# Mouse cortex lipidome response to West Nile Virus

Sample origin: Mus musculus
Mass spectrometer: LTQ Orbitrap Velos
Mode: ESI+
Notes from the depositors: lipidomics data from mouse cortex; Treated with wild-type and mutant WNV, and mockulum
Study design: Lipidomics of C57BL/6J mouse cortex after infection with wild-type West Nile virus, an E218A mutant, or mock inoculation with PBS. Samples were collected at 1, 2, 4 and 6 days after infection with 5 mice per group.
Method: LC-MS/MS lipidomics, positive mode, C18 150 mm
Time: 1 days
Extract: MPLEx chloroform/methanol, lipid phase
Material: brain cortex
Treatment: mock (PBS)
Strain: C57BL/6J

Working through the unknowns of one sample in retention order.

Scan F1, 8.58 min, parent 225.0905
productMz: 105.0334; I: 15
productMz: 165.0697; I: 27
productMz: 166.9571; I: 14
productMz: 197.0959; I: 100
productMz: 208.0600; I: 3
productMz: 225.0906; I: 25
[M+H-H2O]+ of C15H14O3; best candidate, uncertain: methyl 2-hydroxy-2,2-diphenylacetate, COC(=O)C(O)(c1ccccc1)c1ccccc1.
Structure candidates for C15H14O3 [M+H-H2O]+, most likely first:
methyl 2-hydroxy-2,2-diphenylacetate, COC(=O)C(O)(c1ccccc1)c1ccccc1 0.68
something else 0.32
Peaks:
105.0334 = C7H5O+ loss of C8H8O
165.0697 = C13H9+ loss of C2H4O2
197.0959 = C14H13O+ loss of CO
225.0906 = C15H13O2+ (precursor)

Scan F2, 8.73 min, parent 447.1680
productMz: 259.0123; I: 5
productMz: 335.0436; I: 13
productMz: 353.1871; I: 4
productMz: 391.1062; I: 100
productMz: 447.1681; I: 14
Precursor loses C4H8 to 391.1062. Candidate ion formulas, none certain: C20H33O7P2+, score 0.50.

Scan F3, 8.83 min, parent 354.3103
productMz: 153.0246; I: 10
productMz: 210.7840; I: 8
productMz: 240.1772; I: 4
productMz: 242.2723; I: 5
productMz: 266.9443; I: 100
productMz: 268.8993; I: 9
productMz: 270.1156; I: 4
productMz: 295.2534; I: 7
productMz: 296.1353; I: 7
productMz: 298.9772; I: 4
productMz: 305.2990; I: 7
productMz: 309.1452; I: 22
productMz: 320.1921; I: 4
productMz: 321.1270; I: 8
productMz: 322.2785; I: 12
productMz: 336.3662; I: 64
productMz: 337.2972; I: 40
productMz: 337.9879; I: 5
Reads as siloxane background ion. This scan alone may not settle the call.

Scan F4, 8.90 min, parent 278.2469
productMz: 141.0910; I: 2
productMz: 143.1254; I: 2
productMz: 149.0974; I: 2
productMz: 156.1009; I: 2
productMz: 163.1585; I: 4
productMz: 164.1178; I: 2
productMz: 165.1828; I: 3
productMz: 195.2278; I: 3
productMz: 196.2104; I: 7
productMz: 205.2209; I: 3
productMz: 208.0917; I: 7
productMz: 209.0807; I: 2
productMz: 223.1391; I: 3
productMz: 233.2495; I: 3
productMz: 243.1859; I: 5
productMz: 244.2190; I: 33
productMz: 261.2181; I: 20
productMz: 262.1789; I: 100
The ion is C18H32NO+. This scan alone may not settle the call. Some main peaks are unassigned, so the spectrum may be mixed.

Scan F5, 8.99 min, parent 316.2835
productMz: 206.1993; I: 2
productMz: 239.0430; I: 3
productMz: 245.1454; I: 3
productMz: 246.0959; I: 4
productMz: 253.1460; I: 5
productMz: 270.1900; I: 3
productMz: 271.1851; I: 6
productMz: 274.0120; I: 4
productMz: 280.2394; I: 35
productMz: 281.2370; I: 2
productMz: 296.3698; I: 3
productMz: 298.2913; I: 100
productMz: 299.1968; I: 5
Best ion formula, uncertain: C18H38NO3+. This scan alone may not settle the call.

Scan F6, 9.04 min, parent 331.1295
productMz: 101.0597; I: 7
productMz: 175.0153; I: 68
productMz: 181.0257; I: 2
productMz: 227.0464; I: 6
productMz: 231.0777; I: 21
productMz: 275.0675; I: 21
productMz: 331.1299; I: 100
Best ion formula, uncertain: C15H24O6P+.
Structure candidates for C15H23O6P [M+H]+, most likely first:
CCCCOP(=O)(OCC1(CO)COC1)Oc1ccccc1 (in silico) 0.15
something else 0.85
Peaks:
101.0597 = C5H9O2+
175.0153 = C6H8O4P+ loss of C9H16O2
227.0464 = C10H12O4P+ loss of C5H12O2
231.0777 = C10H16O4P+ loss of C5H8O2
275.0675 = C11H16O6P+ loss of C4H8
331.1299 = C15H24O6P+ (precursor)

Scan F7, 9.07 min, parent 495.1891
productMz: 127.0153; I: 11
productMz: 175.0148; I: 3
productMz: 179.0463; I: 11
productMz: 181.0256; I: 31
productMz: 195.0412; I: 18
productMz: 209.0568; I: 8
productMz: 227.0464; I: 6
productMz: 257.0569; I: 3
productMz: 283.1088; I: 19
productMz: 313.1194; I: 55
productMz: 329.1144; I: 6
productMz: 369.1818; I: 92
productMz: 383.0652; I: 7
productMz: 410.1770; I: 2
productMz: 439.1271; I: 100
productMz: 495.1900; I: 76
Precursor loses C4H8 to 439.1271. Candidate ion formulas, none certain: C21H37O9P2+, score 0.75. The first would be C21H36O9P2 as [M+H]+. If C21H37O9P2+: peaks explained: 439.1271 C17H29O9P2+, 383.0652 C13H21O9P2+, 369.1818 C19H30O5P+, 329.1144 C15H22O6P+, 313.1194 C15H22O5P+, 283.1088 C14H20O4P+, 227.0464 C10H12O4P+, 209.0568 C7H14O5P+, 195.0412 C6H12O5P+, 181.0256 C5H10O5P+, 179.0463 C6H12O4P+, 127.0153 C2H8O4P+.

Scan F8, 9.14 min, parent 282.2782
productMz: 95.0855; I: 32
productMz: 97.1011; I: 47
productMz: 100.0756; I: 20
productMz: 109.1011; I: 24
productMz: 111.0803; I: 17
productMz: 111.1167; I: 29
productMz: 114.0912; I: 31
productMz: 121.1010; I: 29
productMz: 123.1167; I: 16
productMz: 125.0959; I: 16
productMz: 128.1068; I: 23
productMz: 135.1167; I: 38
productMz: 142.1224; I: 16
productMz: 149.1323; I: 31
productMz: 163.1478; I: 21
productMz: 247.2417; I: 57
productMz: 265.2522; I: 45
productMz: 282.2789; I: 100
A weak lead: FA 18:1 amide, C18H35NO, [M+H]+.
Peaks:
95.0855 = C7H11+ loss of C11H25NO
97.1011 = C7H13+ loss of C11H23NO
100.0756 = C5H10NO+ loss of C13H26
109.1011 = C8H13+ loss of C10H23NO
111.0803 = C7H11O+ loss of C11H25N
111.1167 = C8H15+ loss of C10H21NO
114.0912 = C6H12NO+ loss of C12H24
121.1010 = C9H13+ loss of C9H23NO
123.1167 = C9H15+ loss of C9H21NO
125.0959 = C8H13O+ loss of C10H23N
128.1068 = C7H14NO+ loss of C11H22
135.1167 = C10H15+ loss of C8H21NO
142.1224 = C8H16NO+ loss of C10H20
149.1323 = C11H17+ loss of C7H19NO
247.2417 = C18H31+ loss of H2O + NH3
265.2522 = C18H33O+ loss of NH3
282.2789 = C18H36NO+ (precursor)

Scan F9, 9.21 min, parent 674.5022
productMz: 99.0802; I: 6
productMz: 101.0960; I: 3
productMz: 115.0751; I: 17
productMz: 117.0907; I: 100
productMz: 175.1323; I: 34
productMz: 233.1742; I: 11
[M+NH4]+ of C33H68O12, probably PPG (11), CC(O)COC(C)COC(C)COC(C)COC(C)COC(C)COC(C)COC(C)COC(C)COC(C)COC(C)CO. Class: Organooxygen compounds.
Structure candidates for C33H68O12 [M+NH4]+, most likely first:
PPG (11), CC(O)COC(C)COC(C)COC(C)COC(C)COC(C)COC(C)COC(C)COC(C)COC(C)COC(C)CO 0.71
something else 0.29
Peaks:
99.0802 = C6H11O+
115.0751 = C6H11O2+
117.0907 = C6H13O2+
175.1323 = C9H19O3+
233.1742 = C12H25O4+

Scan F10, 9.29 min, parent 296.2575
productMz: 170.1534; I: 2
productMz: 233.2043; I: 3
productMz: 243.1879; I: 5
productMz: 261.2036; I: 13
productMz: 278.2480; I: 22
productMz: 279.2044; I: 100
Best ion formula, uncertain: C18H34NO2+. Some main peaks are unassigned, so the spectrum may be mixed.

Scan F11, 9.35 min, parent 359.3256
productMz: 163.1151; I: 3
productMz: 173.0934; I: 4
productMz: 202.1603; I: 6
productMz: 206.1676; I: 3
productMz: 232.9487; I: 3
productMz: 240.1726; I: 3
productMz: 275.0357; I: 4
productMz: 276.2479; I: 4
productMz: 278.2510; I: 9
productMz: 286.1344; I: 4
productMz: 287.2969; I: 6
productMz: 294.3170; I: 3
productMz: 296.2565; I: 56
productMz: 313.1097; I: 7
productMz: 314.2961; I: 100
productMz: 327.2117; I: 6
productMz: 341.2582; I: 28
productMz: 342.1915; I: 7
Best ion formula, uncertain: C20H43N2O3+. This scan alone may not settle the call. Some main peaks are unassigned, so the spectrum may be mixed.

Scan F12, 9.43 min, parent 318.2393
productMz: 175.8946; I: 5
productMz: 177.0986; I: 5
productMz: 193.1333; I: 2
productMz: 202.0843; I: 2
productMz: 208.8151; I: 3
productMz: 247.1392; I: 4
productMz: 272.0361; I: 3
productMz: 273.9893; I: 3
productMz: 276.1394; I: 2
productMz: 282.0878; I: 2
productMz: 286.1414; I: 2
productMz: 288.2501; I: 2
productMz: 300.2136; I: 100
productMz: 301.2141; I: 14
The ion is C18H33NNaO2+. Another ion of the same compound would help confirm this.

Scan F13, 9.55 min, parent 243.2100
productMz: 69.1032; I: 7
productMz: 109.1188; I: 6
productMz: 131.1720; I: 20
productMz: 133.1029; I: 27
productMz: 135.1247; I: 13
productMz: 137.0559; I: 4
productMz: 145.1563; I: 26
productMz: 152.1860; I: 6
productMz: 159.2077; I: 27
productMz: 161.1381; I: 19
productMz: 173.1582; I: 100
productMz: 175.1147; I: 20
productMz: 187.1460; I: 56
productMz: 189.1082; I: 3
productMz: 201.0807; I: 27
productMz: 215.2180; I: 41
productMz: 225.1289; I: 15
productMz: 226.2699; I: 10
The ion is C18H27+. This scan alone may not settle the call. Some main peaks are unassigned, so the spectrum may be mixed.

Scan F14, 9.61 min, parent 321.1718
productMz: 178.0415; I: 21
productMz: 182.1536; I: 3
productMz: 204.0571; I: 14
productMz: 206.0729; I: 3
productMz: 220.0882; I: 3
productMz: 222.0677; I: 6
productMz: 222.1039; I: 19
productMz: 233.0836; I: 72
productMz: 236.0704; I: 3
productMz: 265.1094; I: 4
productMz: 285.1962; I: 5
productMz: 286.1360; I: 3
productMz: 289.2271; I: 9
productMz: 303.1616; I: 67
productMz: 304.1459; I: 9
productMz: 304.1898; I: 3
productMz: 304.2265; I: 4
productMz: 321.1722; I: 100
Likely formula C18H25ClN2O ([M+H]+, ion C18H26ClN2O+).
Peaks:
178.0415 = C10H9ClN+ loss of C8H17NO
204.0571 = C12H11ClN+ loss of C6H15NO
206.0729 = C12H13ClN+ loss of C6H13NO
222.0677 = C12H13ClNO+ loss of C6H13N
222.1039 = C13H17ClN+ loss of C5H9NO
233.0836 = C13H14ClN2+ loss of C5H12O
265.1094 = C14H18ClN2O+ loss of C4H8
285.1962 = C18H25N2O+ loss of HCl
286.1360 = C18H21ClN+ loss of H2O + NH3
303.1616 = C18H24ClN2+ loss of H2O
304.1459 = C18H23ClNO+ loss of NH3
321.1722 = C18H26ClN2O+ (precursor)

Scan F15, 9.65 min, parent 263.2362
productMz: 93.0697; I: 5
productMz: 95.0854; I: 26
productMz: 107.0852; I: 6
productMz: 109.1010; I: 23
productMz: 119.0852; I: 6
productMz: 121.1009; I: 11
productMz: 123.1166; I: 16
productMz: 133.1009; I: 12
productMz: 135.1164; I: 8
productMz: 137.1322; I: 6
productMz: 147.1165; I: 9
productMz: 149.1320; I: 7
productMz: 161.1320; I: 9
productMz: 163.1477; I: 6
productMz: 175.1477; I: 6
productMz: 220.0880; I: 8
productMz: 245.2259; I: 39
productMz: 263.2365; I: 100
The ion is C18H31O+. Class: Fatty Acyls.
Peaks:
93.0697 = C7H9+ loss of C11H22O
95.0854 = C7H11+ loss of C11H20O
107.0852 = C8H11+ loss of C10H20O
109.1010 = C8H13+ loss of C10H18O
119.0852 = C9H11+ loss of C9H20O
121.1009 = C9H13+ loss of C9H18O
123.1166 = C9H15+ loss of C9H16O
133.1009 = C10H13+ loss of C8H18O
135.1164 = C10H15+ loss of C8H16O
137.1322 = C10H17+ loss of C8H14O
147.1165 = C11H15+ loss of C7H16O
149.1320 = C11H17+ loss of C7H14O
161.1320 = C12H17+ loss of C6H14O
163.1477 = C12H19+ loss of C6H12O
175.1477 = C13H19+ loss of C5H12O
245.2259 = C18H29+ loss of H2O
263.2365 = C18H31O+ (precursor)

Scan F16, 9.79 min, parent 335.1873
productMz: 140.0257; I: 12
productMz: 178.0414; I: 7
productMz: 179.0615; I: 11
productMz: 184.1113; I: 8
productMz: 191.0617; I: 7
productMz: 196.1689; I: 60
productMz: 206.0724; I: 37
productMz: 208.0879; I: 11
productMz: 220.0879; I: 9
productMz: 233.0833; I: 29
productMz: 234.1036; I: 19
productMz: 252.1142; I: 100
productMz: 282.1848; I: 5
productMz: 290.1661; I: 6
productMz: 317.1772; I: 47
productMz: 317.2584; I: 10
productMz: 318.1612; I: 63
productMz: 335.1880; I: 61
Likely formula C19H27ClN2O ([M+H]+, ion C19H28ClN2O+).
Peaks:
140.0257 = C7H7ClN+ loss of C12H21NO
178.0414 = C10H9ClN+ loss of C9H19NO
179.0615 = C11H12Cl+ loss of C8H16N2O
184.1113 = C13H14N+ loss of C6H14ClNO
191.0617 = C12H12Cl+ loss of C7H16N2O
196.1689 = C12H22NO+ loss of C7H6ClN
206.0724 = C12H13ClN+ loss of C7H15NO
208.0879 = C12H15ClN+ loss of C7H13NO
220.0879 = C13H15ClN+ loss of C6H13NO
233.0833 = C13H14ClN2+ loss of C6H14O
234.1036 = C14H17ClN+ loss of C5H11NO
252.1142 = C14H19ClNO+ loss of C5H9N
290.1661 = C18H25ClN+ loss of CH3NO
317.1772 = C19H26ClN2+ loss of H2O
318.1612 = C19H25ClNO+ loss of NH3
335.1880 = C19H28ClN2O+ (precursor)

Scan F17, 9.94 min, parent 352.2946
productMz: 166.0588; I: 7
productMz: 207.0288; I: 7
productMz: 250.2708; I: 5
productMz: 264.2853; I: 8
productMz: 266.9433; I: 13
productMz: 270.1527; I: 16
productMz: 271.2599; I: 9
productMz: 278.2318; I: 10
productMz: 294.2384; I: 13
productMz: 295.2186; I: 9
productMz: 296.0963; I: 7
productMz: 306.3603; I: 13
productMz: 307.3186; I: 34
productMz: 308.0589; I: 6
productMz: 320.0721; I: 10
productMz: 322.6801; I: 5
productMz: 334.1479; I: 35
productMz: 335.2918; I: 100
Best ion formula, uncertain: C20H38N3O2+.

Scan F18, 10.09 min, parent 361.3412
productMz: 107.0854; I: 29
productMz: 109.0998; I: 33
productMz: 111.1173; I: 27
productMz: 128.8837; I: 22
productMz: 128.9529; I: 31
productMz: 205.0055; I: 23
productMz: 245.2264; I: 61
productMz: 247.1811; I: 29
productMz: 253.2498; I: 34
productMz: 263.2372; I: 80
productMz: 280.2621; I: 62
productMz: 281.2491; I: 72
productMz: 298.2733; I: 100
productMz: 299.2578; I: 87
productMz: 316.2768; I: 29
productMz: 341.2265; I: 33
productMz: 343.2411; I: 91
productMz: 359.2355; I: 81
Low-mass fragments fit 111.1173 C8H15+, 107.0854 C8H11+.

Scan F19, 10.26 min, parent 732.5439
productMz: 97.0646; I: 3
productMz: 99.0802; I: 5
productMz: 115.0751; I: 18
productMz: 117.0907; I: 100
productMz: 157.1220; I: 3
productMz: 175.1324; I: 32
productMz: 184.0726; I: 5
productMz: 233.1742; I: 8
[M+NH4]+ of C36H74O13, probably PPG (12), CC(O)COC(C)COC(C)COC(C)COC(C)COC(C)COC(C)COC(C)COC(C)COC(C)COC(C)COC(C)CO. Class: Organooxygen compounds.
Structure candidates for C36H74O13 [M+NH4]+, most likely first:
PPG (12), CC(O)COC(C)COC(C)COC(C)COC(C)COC(C)COC(C)COC(C)COC(C)COC(C)COC(C)COC(C)CO 0.89
something else 0.11
Peaks:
99.0802 = C6H11O+
115.0751 = C6H11O2+
117.0907 = C6H13O2+
175.1324 = C9H19O3+
233.1742 = C12H25O4+

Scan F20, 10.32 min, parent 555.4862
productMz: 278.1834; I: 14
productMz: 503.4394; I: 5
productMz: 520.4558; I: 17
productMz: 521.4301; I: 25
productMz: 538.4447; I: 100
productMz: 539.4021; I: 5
Best ion formula, uncertain: C36H63N2O2+. This scan alone may not settle the call.

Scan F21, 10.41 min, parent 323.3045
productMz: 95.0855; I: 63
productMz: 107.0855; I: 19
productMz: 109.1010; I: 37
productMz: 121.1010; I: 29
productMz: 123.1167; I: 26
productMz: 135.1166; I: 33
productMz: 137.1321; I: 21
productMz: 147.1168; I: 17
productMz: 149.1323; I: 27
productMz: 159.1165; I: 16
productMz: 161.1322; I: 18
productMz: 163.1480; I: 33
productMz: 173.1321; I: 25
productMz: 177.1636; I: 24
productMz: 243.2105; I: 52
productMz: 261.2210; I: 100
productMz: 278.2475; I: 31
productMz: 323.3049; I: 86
Precursor loses C2H7N to 278.2475. Low-mass fragments fit 163.1480 C12H19+, 149.1323 C11H17+, 137.1321 C10H17+, 135.1166 C10H15+, 123.1167 C9H15+, 121.1010 C9H13+, 109.1010 C8H13+, 107.0855 C8H11+, 95.0855 C7H11+. Candidate ion formulas, none certain: C20H39N2O+, score 0.27.

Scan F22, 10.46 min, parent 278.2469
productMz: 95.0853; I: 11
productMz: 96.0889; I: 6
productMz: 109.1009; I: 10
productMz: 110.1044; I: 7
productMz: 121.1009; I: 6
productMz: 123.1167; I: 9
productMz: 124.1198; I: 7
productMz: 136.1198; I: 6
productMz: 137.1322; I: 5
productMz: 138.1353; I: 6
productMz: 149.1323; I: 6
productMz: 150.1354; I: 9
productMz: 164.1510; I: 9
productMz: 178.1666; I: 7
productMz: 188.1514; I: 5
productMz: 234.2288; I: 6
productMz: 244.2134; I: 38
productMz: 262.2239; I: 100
The ion is C18H32NO+. This scan alone may not settle the call. Some main peaks are unassigned, so the spectrum may be mixed.

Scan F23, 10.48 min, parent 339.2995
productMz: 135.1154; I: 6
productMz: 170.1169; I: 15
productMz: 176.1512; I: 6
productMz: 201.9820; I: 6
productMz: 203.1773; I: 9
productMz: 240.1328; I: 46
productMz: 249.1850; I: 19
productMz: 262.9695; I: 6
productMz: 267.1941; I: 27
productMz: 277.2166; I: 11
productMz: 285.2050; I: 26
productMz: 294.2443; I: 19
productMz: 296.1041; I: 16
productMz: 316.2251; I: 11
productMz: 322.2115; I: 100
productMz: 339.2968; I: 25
Best ion formula, uncertain: C20H39N2O2+. This scan alone may not settle the call.

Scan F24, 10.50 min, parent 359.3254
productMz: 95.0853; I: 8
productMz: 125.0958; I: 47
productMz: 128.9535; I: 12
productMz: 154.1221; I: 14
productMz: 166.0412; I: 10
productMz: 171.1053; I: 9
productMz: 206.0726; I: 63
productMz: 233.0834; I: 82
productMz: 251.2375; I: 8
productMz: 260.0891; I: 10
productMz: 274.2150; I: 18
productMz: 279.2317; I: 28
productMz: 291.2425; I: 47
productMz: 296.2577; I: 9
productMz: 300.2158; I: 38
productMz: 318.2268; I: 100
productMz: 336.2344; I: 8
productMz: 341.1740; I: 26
Low-mass fragments fit 95.0853 C7H11+.

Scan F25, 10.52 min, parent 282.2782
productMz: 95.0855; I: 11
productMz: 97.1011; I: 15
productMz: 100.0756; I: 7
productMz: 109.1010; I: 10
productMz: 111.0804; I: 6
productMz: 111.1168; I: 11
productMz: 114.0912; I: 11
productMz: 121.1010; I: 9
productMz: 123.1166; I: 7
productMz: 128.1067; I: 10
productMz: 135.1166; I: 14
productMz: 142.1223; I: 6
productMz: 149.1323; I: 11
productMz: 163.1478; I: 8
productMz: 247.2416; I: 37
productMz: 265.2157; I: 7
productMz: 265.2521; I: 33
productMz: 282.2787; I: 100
A weak lead: FA 18:1 amide, C18H35NO, [M+H]+.
Peaks:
95.0855 = C7H11+ loss of C11H25NO
97.1011 = C7H13+ loss of C11H23NO
100.0756 = C5H10NO+ loss of C13H26
109.1010 = C8H13+ loss of C10H23NO
111.0804 = C7H11O+ loss of C11H25N
111.1168 = C8H15+ loss of C10H21NO
114.0912 = C6H12NO+ loss of C12H24
121.1010 = C9H13+ loss of C9H23NO
123.1166 = C9H15+ loss of C9H21NO
128.1067 = C7H14NO+ loss of C11H22
135.1166 = C10H15+ loss of C8H21NO
142.1223 = C8H16NO+ loss of C10H20
149.1323 = C11H17+ loss of C7H19NO
247.2416 = C18H31+ loss of H2O + NH3
265.2521 = C18H33O+ loss of NH3
282.2787 = C18H36NO+ (precursor)
